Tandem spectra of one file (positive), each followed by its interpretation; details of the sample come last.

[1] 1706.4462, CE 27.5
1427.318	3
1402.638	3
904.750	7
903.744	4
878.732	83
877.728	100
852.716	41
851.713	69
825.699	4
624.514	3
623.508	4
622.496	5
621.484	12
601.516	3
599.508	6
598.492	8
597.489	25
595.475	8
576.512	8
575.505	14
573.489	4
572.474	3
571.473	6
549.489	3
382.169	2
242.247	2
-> Tentative composition C110H193O12+. This ion alone may not settle the call. Some main peaks are unassigned, so the spectrum may be mixed. It comes off at 20.4 min.

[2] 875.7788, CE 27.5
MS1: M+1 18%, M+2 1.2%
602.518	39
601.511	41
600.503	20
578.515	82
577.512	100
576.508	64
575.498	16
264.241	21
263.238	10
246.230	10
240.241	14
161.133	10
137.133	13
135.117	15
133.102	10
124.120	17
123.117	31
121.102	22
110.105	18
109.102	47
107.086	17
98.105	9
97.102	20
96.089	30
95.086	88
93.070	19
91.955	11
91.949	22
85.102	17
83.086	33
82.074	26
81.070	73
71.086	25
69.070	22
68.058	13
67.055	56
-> Tentative composition C54H103N2O6+. This ion alone may not settle the call. Estimated probability 0.68. It comes off at 20.4 min.
Annotated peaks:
- 602.518 C38H68NO4+
- 578.515 C36H68NO4+
- 577.512 C32H69N2O6+
- 575.498 C32H67N2O6+
- 263.238 C18H31O+
- 161.133 C12H17+
- 137.133 C10H17+
- 135.117 C10H15+
- 133.102 C10H13+
- 123.117 C9H15+
- 121.102 C9H13+
- 109.102 C8H13+
- 107.086 C8H11+
- 97.102 C7H13+
- 95.086 C7H11+
- 93.070 C7H9+
- 85.102 C6H13+
- 83.086 C6H11+
- 81.070 C6H9+
- 71.086 C5H11+
- 69.070 C5H9+
- 67.055 C5H7+

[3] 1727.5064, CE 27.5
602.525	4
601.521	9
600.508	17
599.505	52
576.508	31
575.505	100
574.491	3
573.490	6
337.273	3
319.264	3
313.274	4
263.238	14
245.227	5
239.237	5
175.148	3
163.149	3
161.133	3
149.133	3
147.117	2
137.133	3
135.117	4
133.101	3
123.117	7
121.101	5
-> Ion formula C110H200NO12+; adduct and structure open. This ion alone may not settle the call. Some main peaks are unassigned, so the spectrum may be mixed. It comes off at 20.4 min.

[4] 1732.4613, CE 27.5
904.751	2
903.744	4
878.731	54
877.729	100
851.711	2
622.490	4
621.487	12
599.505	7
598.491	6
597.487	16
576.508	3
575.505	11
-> Tentative composition C110H196NaO12+. This ion alone may not settle the call. Some main peaks are unassigned, so the spectrum may be mixed. It comes off at 20.4 min.

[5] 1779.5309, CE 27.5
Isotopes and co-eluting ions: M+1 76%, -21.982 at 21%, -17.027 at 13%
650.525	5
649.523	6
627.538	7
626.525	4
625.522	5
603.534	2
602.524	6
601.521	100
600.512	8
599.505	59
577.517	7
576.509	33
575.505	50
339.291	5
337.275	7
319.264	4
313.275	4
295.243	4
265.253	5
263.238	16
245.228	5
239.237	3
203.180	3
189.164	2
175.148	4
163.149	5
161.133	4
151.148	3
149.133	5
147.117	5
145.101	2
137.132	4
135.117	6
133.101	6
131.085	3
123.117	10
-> Ion formula C114H204NO12+; adduct and structure open. This ion alone may not settle the call. Some main peaks are unassigned, so the spectrum may be mixed. It comes off at 20.4 min.

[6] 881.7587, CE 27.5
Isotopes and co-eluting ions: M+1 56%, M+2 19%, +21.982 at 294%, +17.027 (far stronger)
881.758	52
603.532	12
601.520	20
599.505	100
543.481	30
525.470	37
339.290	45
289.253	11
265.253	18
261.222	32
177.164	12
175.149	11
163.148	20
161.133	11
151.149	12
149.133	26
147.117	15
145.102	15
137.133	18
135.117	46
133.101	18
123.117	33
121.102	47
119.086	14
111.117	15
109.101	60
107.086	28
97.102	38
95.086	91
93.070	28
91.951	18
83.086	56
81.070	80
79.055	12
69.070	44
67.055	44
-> Tentative composition C57H101O6+. This ion alone may not settle the call. Estimated probability 0.74. It comes off at 20.4 min.
Annotated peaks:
- 881.758 precursor
- 603.532 C39H71O4+
- 601.520 C39H69O4+
- 599.505 C39H67O4+
- 543.481 C36H63O3+
- 525.470 C36H61O2+
- 339.290 C21H39O3+
- 289.253 C20H33O+
- 265.253 C18H33O+
- 261.222 C18H29O+
- 177.164 C13H21+
- 175.149 C13H19+
- 163.148 C12H19+
- 161.133 C12H17+
- 151.149 C11H19+
- 149.133 C11H17+
- 147.117 C11H15+
- 145.102 C11H13+
- 137.133 C10H17+
- 135.117 C10H15+
- 133.101 C10H13+
- 123.117 C9H15+
- 121.102 C9H13+
- 119.086 C9H11+
- 111.117 C8H15+
- 109.101 C8H13+
- 107.086 C8H11+
- 97.102 C7H13+
- 95.086 C7H11+
- 93.070 C7H9+
- 83.086 C6H11+
- 81.070 C6H9+
- 79.055 C6H7+
- 69.070 C5H9+
- 67.055 C5H7+

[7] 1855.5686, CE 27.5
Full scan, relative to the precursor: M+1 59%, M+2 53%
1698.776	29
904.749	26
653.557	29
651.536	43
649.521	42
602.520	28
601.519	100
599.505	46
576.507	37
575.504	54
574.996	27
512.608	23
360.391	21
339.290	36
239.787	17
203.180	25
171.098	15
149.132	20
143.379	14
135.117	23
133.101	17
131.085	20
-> Ion formula C120H208NO12+; adduct and structure open. This ion alone may not settle the call. Some main peaks are unassigned, so the spectrum may be mixed. It comes off at 20.4 min.

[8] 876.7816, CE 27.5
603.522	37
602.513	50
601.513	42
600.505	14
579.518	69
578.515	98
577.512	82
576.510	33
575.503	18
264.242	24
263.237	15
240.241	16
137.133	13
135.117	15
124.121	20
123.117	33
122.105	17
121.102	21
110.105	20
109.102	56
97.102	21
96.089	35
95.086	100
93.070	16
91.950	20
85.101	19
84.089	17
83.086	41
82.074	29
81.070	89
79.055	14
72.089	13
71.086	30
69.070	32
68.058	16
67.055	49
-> Low-mass fragments fit 137.133 C10H17+, 135.117 C10H15+, 123.117 C9H15+, 121.102 C9H13+, 109.102 C8H13+, 97.102 C7H13+, 95.086 C7H11+, 93.070 C7H9+, 85.101 C6H13+, 83.086 C6H11+, 81.070 C6H9+, 79.055 C6H7+, 71.086 C5H11+, 69.070 C5H9+, 67.055 C5H7+. It comes off at 20.4 min.

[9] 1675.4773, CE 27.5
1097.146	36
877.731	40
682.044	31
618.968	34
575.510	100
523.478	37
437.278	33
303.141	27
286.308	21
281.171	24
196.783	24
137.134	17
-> Tentative composition C106H196NO12+. This ion alone may not settle the call. Some main peaks are unassigned, so the spectrum may be mixed. It comes off at 20.4 min.

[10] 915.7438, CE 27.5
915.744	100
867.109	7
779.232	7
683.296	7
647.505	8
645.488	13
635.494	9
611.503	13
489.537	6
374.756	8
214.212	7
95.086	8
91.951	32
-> Ion formula C58H100NaO6+; adduct and structure open. This ion alone may not settle the call. The spectrum may be mixed. It comes off at 20.4 min.

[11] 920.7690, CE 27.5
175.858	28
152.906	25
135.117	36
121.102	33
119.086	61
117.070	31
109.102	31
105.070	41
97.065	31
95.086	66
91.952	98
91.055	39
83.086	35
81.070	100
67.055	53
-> Tentative composition C59H102NO6+. The spectrum may be mixed. It comes off at 20.4 min.
Annotated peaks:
- 135.117 C10H15+
- 121.102 C9H13+
- 119.086 C9H11+
- 117.070 C9H9+
- 109.102 C8H13+
- 105.070 C8H9+
- 97.065 C6H9O+
- 95.086 C7H11+
- 91.055 C7H7+
- 83.086 C6H11+
- 81.070 C6H9+
- 67.055 C5H7+

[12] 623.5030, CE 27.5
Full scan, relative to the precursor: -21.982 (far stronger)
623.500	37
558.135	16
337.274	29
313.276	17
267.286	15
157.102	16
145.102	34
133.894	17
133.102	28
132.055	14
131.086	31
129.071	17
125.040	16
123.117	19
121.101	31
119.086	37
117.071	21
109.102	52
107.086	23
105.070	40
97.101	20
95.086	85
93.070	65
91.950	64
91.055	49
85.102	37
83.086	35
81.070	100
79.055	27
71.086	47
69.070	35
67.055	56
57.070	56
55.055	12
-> Low-mass fragments fit 157.102 C12H13+, 145.102 C11H13+, 133.102 C10H13+, 131.086 C10H11+, 129.071 C10H9+, 123.117 C9H15+, 119.086 C9H11+, 117.071 C9H9+, 109.102 C8H13+, 107.086 C8H11+, 105.070 C8H9+, 97.101 C7H13+, 95.086 C7H11+, 93.070 C7H9+, 91.055 C7H7+, 85.102 C6H13+, 83.086 C6H11+, 81.070 C6H9+, 79.055 C6H7+, 71.086 C5H11+, 69.070 C5H9+, 67.055 C5H7+, 57.070 C4H9+, 55.055 C4H7+. Commonly read as 91.055 (benzyl or tropylium), though other structures fit. It comes off at 20.4 min.

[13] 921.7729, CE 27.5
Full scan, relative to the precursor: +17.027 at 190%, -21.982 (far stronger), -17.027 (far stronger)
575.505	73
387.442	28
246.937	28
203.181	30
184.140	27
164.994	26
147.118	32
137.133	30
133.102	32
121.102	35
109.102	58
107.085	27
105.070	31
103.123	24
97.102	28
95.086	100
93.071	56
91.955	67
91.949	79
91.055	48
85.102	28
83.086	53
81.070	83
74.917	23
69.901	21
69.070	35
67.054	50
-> Tentative composition C59H102NO6+. It comes off at 20.4 min.

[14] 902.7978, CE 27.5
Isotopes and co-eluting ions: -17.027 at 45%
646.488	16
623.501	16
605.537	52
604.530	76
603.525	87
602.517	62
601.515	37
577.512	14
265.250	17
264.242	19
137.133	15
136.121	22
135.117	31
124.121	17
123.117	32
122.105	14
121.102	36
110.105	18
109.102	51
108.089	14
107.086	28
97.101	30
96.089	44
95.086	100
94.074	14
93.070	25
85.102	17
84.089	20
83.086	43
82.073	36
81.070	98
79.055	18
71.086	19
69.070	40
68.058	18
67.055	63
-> Low-mass fragments fit 137.133 C10H17+, 135.117 C10H15+, 123.117 C9H15+, 121.102 C9H13+, 109.102 C8H13+, 107.086 C8H11+, 97.101 C7H13+, 95.086 C7H11+, 93.070 C7H9+, 85.102 C6H13+, 83.086 C6H11+, 81.070 C6H9+, 79.055 C6H7+, 71.086 C5H11+, 69.070 C5H9+, 67.055 C5H7+. It comes off at 20.5 min.

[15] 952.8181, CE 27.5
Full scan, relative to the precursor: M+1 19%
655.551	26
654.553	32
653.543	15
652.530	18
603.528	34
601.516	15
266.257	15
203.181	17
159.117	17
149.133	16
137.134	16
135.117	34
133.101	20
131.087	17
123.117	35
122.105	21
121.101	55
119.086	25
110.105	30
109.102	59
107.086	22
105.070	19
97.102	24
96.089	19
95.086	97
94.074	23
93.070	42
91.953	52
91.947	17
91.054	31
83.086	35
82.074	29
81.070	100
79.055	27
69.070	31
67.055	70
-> Tentative composition C61H108NO6+. The selected precursor is its M+2 isotope peak. Estimated probability 0.80. It comes off at 20.5 min.

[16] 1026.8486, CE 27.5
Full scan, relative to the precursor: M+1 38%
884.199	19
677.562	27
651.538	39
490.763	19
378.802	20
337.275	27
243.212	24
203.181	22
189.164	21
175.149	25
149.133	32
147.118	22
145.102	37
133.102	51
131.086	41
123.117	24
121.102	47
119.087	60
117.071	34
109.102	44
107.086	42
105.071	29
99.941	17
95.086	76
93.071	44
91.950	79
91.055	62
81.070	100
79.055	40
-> Tentative composition C67H112NO6+. Estimated probability 0.79. It comes off at 20.5 min.
Annotated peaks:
- 651.538 C43H71O4+
- 337.275 C21H37O3+
- 243.212 C18H27+
- 203.181 C15H23+
- 189.164 C14H21+
- 175.149 C13H19+
- 149.133 C11H17+
- 147.118 C11H15+
- 145.102 C11H13+
- 133.102 C10H13+
- 131.086 C10H11+
- 123.117 C9H15+
- 121.102 C9H13+
- 119.087 C9H11+
- 117.071 C9H9+
- 109.102 C8H13+
- 107.086 C8H11+
- 105.071 C8H9+
- 95.086 C7H11+
- 93.071 C7H9+
- 91.055 C7H7+
- 81.070 C6H9+
- 79.055 C6H7+

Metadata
Source: Mus musculus
Mass spectrometer: Thermo Q Exactive Orbitrap
Material: blood plasma
Treatment: dimethyl fumarate
Medium: high-fat diet
Sample: chromatography: Reversed phase; Thermo Acclaim C30 (150 x 2.1mm,3um); diet: HFD; sample source: Plasma
Project: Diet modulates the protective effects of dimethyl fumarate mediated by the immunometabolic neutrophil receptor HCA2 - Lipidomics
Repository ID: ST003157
